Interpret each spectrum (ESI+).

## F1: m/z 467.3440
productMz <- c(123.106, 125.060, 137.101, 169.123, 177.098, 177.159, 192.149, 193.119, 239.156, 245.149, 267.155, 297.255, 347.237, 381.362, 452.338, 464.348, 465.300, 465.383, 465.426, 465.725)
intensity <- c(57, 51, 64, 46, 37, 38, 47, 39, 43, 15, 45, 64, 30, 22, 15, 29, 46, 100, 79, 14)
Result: Ion formula probably C29H48NaO3+. This ion alone may not settle the call. tR 499 s.

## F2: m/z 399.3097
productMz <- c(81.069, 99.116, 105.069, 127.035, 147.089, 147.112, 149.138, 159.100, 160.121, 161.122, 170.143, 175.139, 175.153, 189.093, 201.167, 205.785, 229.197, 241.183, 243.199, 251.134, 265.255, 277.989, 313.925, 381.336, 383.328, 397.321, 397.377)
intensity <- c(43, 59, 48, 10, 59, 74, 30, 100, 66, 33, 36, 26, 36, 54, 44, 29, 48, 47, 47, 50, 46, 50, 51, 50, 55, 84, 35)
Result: By mass alone: 147.112 C6H15N2O2+, 99.116 C7H15+. No formula scored well. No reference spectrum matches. tR 500 s.

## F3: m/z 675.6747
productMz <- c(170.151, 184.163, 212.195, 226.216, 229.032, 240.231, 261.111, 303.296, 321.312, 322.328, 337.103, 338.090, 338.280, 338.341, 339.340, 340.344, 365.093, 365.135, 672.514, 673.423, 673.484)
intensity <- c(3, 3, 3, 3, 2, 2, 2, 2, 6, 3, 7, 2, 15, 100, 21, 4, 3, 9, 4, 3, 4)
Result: Probably FA 22:1 amide, C22H43NO, as [2M+H]+. This ion alone may not settle the call. Estimated probability 0.81. tR 505 s.
Peak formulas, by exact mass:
- 339.340: C21H43N2O+
- 338.341: C22H44NO+
- 321.312: C22H41O+

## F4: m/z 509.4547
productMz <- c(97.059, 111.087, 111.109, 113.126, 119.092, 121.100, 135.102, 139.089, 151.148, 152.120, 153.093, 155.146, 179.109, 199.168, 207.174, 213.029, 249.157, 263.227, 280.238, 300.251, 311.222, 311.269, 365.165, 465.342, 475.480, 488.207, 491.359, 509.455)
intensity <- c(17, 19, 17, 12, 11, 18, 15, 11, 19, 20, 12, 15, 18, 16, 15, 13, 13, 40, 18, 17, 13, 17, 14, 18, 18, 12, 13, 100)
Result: Ion formula probably C32H61O4+. This ion alone may not settle the call. Some main peaks are unassigned, so the spectrum may be mixed. tR 541 s.

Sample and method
Species: Homo sapiens
Acquired on: maXis
This injection: method: reverse phase C18, positive ESI, maXis II; extract: 80% methanol; clinical group: deceased; material: skin swab; treatment: decomposition of donor body outdoors
Dataset: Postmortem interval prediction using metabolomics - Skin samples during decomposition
